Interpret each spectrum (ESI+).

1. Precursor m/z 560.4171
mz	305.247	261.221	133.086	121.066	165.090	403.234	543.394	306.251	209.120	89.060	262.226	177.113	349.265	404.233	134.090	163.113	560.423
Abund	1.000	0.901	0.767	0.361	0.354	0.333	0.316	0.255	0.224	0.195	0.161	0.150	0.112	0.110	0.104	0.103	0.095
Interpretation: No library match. No formula scored well. Fragments with one fitting formula: 133.086 C6H13O3+, 89.060 C4H9O2+. Possible markers: 133.086 (polyethylene glycol unit), 89.060 (polyethylene glycol unit). Retention time: 7.9 min.

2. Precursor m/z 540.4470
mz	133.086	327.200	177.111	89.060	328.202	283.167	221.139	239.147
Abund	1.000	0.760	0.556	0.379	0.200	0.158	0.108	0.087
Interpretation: [M+NH4]+ of C28H58O8; a weak lead is CCCCCCCCCCCCCCOCCOCCOCCOCCOCCOCCOCCO or something close to it. Estimated probability 0.58. Retention time: 8.5 min.
Candidates for C28H58O8 [M+NH4]+, with the chance of each: CCCCCCCCCCCCCCOCCOCCOCCOCCOCCOCCOCCO, p=0.58 | other, p=0.42
Assigned peaks: 327.200 C14H31O8+

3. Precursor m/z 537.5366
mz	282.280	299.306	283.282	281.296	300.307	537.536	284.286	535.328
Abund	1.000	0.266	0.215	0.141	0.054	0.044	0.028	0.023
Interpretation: [M+H]+ of C34H68N2O2; a weak lead is N-[2-(hexadecanoylamino)ethyl]hexadecanamide, CCCCCCCCCCCCCCCC(=O)NCCNC(=O)CCCCCCCCCCCCCCC or something close to it. Estimated probability 0.68. Retention time: 12.0 min.
Candidates for C34H68N2O2 [M+H]+, with the chance of each: N-[2-(hexadecanoylamino)ethyl]hexadecanamide, CCCCCCCCCCCCCCCC(=O)NCCNC(=O)CCCCCCCCCCCCCCC, p=0.68 | other, p=0.32
Assigned peaks: 281.296 C18H37N2+ | 282.280 C18H36NO+ | 299.306 C18H39N2O+ | 537.536 C34H69N2O2+ precursor

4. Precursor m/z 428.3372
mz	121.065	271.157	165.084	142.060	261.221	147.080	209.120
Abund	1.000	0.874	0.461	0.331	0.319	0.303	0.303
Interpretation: Ion formula C24H46NO5+; adduct and structure open. A better scan would help confirm this. Some main peaks are unassigned, so the spectrum may be mixed. Retention time: 7.9 min.

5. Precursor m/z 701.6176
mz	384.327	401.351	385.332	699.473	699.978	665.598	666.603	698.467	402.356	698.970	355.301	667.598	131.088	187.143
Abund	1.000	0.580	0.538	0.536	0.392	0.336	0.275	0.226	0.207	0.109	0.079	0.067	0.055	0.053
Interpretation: Tentative composition C44H81N2O4+. Class: Fatty Acyls. Estimated probability 0.67. Retention time: 9.6 min.
Candidates for C44H80N2O4 [M+H]+, with the chance of each: CCCCCCC(O)CCCCCCCCCCC(=O)NCc1cccc(CNC(=O)CCCCCCCCCCC(O)CCCCCC)c1, p=0.28 | CCCCCCC(O)CCCCCCCCCCC(=O)NCc1ccc(CNC(=O)CCCCCCCCCCC(O)CCCCCC)cc1, p=0.17 | CCCCCCCC(O)CCCCCCCCCC(=O)NCc1cccc(CNC(=O)CCCCCCCCCC(O)CCCCCCC)c1, p=0.03 | other, p=0.52
Assigned peaks: 355.301 C25H39O+ | 384.327 C26H42NO+ | 385.332 C23H45O4+ | 401.351 C26H45N2O+ | 665.598 C44H77N2O2+ | 666.603 C44H78N2O2+•

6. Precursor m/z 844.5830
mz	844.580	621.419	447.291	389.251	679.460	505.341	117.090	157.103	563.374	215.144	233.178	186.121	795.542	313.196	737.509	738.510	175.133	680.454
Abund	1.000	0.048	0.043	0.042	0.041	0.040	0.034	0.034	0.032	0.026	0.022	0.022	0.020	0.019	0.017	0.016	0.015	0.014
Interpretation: Tentative composition C49H83NO8P+. A better scan would help confirm this. Retention time: 10.6 min.

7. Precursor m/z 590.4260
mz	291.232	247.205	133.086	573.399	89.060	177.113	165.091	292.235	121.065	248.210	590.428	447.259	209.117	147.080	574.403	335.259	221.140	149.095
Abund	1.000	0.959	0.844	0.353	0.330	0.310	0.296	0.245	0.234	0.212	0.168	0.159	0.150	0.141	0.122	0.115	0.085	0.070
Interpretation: [M+NH4]+ of C31H56O9; a weak lead is CCCCCCCCCc1ccc(OCCOCCOCCOCCOCCOCCOCCOCCO)cc1 or something close to it. Class: Benzene and substituted derivatives. Estimated probability 0.52. Retention time: 7.6 min.
Candidates for C31H56O9 [M+NH4]+, with the chance of each: CCCCCCC(C)(C)c1ccc(OCCOCCOCCOCCOCCOCCOCCOCCO)cc1, p=0.19 | CCCCCCCCCc1ccc(OCCOCCOCCOCCOCCOCCOCCOCCO)cc1, p=0.19 | other, p=0.62
Assigned peaks: 121.065 C8H9O+ | 147.080 C10H11O+ | 149.095 C10H13O+ | 165.091 C10H13O2+ | 209.117 C12H17O3+ | 247.205 C17H27O+ | 291.232 C19H31O2+ | 447.259 C22H39O9+ | 573.399 C31H57O9+ | 590.428 C31H60NO9+ precursor

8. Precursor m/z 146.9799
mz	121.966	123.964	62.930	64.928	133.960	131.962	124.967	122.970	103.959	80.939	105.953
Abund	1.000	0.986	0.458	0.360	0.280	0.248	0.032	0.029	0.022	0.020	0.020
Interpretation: Reads as inorganic or metal-containing ion. Estimated probability 0.80. Retention time: 13.1 min.

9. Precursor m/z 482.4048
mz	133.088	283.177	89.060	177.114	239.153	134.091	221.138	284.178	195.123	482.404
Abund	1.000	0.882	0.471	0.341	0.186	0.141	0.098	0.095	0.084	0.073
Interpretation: Ion formula C25H56NO7+; adduct and structure open. A better scan would help confirm this. Retention time: 8.2 min.

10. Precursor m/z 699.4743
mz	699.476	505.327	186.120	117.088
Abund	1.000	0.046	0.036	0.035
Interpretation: Tentative composition C39H70O8P+. What was isolated is the M+2 isotope of that ion. Retention time: 9.6 min.

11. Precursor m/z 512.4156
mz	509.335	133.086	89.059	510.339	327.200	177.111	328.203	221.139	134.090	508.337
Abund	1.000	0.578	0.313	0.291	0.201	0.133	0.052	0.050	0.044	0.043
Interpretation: Likely formula C26H54O8 ([M+NH4]+, ion C26H58NO8+). Some main peaks are unassigned, so the spectrum may be mixed. Retention time: 7.8 min.

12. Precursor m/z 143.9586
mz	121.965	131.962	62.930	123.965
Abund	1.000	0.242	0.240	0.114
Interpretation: Reads as inorganic or metal-containing ion. Estimated probability 0.80. Retention time: 12.9 min.

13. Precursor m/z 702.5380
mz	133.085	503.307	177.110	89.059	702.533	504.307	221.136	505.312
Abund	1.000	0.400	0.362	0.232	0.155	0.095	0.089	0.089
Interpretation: Likely formula C35H72O12 ([M+NH4]+, ion C35H76NO12+). A better scan would help confirm this. Estimated probability 0.71. Retention time: 8.1 min.
Candidates for C35H72O12 [M+NH4]+, with the chance of each: CCCCCCCCCCCCCOCCOCCOCCOCCOCCOCCOCCOCCOCCOCCOCCO, p=0.13 | CC(C)CCCCCCCCCCOCCOCCOCCOCCOCCOCCOCCOCCOCCOCCOCCO, p=0.04 | other, p=0.83
Assigned peaks: 89.059 C4H9O2+ | 133.085 C6H13O3+ | 503.307 C22H47O12+ | 702.533 C35H76NO12+ precursor

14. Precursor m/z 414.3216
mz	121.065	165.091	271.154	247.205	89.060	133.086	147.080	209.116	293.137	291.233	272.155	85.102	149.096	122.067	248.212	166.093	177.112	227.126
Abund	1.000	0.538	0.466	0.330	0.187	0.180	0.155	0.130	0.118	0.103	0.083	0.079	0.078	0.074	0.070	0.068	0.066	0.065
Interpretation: Likely formula C23H40O5 ([M+NH4]+, ion C23H44NO5+). Estimated probability 0.96. Retention time: 7.7 min.
Candidates for C23H40O5 [M+NH4]+, with the chance of each: CCCCCCC(C)(C)c1ccc(OCCOCCOCCOCCO)cc1, p=0.30 | other, p=0.70
Assigned peaks: 121.065 C8H9O+ | 147.080 C10H11O+ | 149.096 C10H13O+ | 165.091 C10H13O2+ | 271.154 C14H23O5+

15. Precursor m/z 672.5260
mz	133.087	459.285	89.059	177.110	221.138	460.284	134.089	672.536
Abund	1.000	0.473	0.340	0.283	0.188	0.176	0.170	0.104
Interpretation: Ion formula C34H74NO11+; adduct and structure open. A better scan would help confirm this. Retention time: 8.4 min.

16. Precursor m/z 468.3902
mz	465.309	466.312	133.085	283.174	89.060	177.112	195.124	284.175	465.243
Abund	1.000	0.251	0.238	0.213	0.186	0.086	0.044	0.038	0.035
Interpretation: Likely formula C24H50O7 ([M+NH4]+, ion C24H54NO7+). Some main peaks are unassigned, so the spectrum may be mixed. Retention time: 7.8 min.

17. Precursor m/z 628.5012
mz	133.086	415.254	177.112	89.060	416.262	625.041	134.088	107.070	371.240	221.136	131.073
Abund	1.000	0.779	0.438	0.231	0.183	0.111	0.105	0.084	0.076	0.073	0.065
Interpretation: Likely formula C32H66O10 ([M+NH4]+, ion C32H70NO10+). Estimated probability 0.75. Retention time: 8.5 min.
Candidates for C32H66O10 [M+NH4]+, with the chance of each: CCCCCCCCCCCCCCOCCOCCOCCOCCOCCOCCOCCOCCOCCO, p=0.28 | CCCCCCCCCCCCC(C)OCCOCCOCCOCCOCCOCCOCCOCCOCCO (in silico), p=0.04 | other, p=0.68
Assigned peaks: 89.060 C4H9O2+ | 107.070 C4H11O3+ | 133.086 C6H13O3+ | 177.112 C8H17O4+ | 415.254 C18H39O10+

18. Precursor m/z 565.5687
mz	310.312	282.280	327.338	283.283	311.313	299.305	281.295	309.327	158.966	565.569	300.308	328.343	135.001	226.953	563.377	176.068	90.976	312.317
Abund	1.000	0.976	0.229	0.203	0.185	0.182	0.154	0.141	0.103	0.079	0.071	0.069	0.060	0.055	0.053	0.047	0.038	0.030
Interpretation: Ion formula C36H73N2O2+; adduct and structure open. Estimated probability 1.00. Retention time: 13.1 min.
Assigned peaks: 281.295 C18H37N2+ | 282.280 C18H36NO+ | 299.305 C18H39N2O+ | 309.327 C20H41N2+ | 327.338 C20H43N2O+ | 565.569 C36H73N2O2+ precursor

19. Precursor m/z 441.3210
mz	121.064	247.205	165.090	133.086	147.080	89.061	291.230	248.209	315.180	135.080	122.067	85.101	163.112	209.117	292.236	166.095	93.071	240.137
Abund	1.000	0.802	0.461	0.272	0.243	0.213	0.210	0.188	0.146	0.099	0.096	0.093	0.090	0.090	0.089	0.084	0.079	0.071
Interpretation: [M+H]+ of C25H44O6; a weak lead is CCCCCCCCCc1ccc(OCCOCCOCCOCCOCCO)cc1 or something close to it. Class: Phenol ethers. Estimated probability 0.52. Retention time: 7.7 min.
Candidates for C25H44O6 [M+H]+, with the chance of each: CCCCCCCCCc1ccc(OCCOCCOCCOCCOCCO)cc1, p=0.21 | CCCCCCC(C)(C)c1ccc(OCCOCCOCCOCCOCCO)cc1, p=0.09 | CCC(C)CCC(CC)c1ccc(OCCOCCOCCOCCOCCO)cc1, p=0.04 | other, p=0.66
Assigned peaks: 85.101 C6H13+ | 93.071 C7H9+ | 121.064 C8H9O+ | 135.080 C9H11O+ | 147.080 C10H11O+ | 163.112 C11H15O+ | 165.090 C10H13O2+ | 209.117 C12H17O3+ | 247.205 C17H27O+ | 291.230 C19H31O2+ | 315.180 C16H27O6+

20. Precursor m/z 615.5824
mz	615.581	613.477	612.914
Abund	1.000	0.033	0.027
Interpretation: Ion formula C38H76N2NaO2+; adduct and structure open. Another ion of the same compound would help confirm this. Retention time: 11.9 min.

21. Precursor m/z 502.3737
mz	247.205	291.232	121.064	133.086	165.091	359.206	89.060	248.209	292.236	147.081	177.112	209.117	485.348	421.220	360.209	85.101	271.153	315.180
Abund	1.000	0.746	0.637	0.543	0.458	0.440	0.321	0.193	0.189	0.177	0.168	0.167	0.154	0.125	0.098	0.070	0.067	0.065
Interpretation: [M+NH4]+ of C27H48O7; a weak lead is CCCCCCCCCc1ccc(OCCOCCOCCOCCOCCOCCO)cc1 or something close to it. Estimated probability 0.51. Retention time: 7.7 min.
Candidates for C27H48O7 [M+NH4]+, with the chance of each: CCCCCCCCCc1ccc(OCCOCCOCCOCCOCCOCCO)cc1, p=0.37 | CCCCCCC(C)(C)c1ccc(OCCOCCOCCOCCOCCOCCO)cc1, p=0.29 | CCC(C)CCC(CC)c1ccc(OCCOCCOCCOCCOCCOCCO)cc1, p=0.04 | other, p=0.30
Assigned peaks: 85.101 C6H13+ | 121.064 C8H9O+ | 147.081 C10H11O+ | 165.091 C10H13O2+ | 209.117 C12H17O3+ | 247.205 C17H27O+ | 271.153 C14H23O5+ | 315.180 C16H27O6+ | 359.206 C18H31O7+ | 485.348 C27H49O7+

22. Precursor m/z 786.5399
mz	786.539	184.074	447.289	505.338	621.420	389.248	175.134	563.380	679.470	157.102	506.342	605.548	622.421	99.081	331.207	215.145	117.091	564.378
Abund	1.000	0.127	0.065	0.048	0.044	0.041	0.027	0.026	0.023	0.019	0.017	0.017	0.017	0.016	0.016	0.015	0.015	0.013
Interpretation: Tentative composition C46H77NO7P+. A better scan would help confirm this. Retention time: 10.1 min.

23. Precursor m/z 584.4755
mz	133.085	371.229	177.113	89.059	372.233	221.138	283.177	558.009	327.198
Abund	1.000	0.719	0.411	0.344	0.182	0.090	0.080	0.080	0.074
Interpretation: Tentative composition C30H66NO9+. Estimated probability 0.66. Retention time: 8.5 min.
Candidates for C30H62O9 [M+NH4]+, with the chance of each: CCCCCCCCCCCCCCOCCOCCOCCOCCOCCOCCOCCOCCO, p=0.47 | other, p=0.53
Assigned peaks: 89.059 C4H9O2+ | 133.085 C6H13O3+ | 177.113 C8H17O4+ | 221.138 C10H21O5+ | 371.229 C16H35O9+

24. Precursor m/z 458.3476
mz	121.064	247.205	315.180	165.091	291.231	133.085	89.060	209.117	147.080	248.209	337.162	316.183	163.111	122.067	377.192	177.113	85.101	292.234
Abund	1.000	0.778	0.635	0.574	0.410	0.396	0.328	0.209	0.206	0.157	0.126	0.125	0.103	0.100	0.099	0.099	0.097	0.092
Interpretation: [M+NH4]+ of C25H44O6; a weak lead is CCCCCCC(C)(C)c1ccc(OCCOCCOCCOCCOCCO)cc1 or something close to it. Class: Benzene and substituted derivatives. Estimated probability 0.52. Retention time: 7.7 min.
Candidates for C25H44O6 [M+NH4]+, with the chance of each: CCCCCCC(C)(C)c1ccc(OCCOCCOCCOCCOCCO)cc1, p=0.43 | CCCCCCCCCc1ccc(OCCOCCOCCOCCOCCO)cc1, p=0.11 | CCCCCC(C)(CC)c1ccc(OCCOCCOCCOCCOCCO)cc1, p=0.04 | CCC(C)CCC(CC)c1ccc(OCCOCCOCCOCCOCCO)cc1, p=0.04 | other, p=0.38
Assigned peaks: 85.101 C6H13+ | 121.064 C8H9O+ | 147.080 C10H11O+ | 163.111 C11H15O+ | 165.091 C10H13O2+ | 209.117 C12H17O3+ | 247.205 C17H27O+ | 315.180 C16H27O6+

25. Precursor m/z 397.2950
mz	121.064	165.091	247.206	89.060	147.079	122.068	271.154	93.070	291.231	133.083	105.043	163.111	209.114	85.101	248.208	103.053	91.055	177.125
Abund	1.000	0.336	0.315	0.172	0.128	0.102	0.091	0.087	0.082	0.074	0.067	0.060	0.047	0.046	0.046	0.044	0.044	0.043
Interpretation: Likely formula C23H40O5 ([M+H]+, ion C23H41O5+). A better scan would help confirm this. Estimated probability 0.92. Retention time: 7.7 min.
Candidates for C23H40O5 [M+H]+, with the chance of each: CCCCCCC(C)(C)c1ccc(OCCOCCOCCOCCO)cc1, p=0.23 | nonoxynol 4, CCCCCCCCCc1ccc(OCCOCCOCCOCCO)cc1, p=0.17 | other, p=0.60
Assigned peaks: 85.101 C6H13+ | 93.070 C7H9+ | 103.053 C8H7+ | 121.064 C8H9O+ | 163.111 C11H15O+ | 165.091 C10H13O2+ | 247.206 C17H27O+ | 271.154 C14H23O5+ | 291.231 C19H31O2+

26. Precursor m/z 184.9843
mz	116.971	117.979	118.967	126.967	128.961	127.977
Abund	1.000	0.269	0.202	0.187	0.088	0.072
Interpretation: Reads as inorganic or metal-containing ion. Estimated probability 0.80. Retention time: 11.5 min.

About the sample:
Source given for the study: food metagenome
Mass spectrometer: maXis
Extract: ethanol-water
Method: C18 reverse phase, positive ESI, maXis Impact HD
Material: food
Study: GFOP - Food - Plate1-26;28
Keywords: Food, Global FoodOmics, GFOP, Beverage
MassIVE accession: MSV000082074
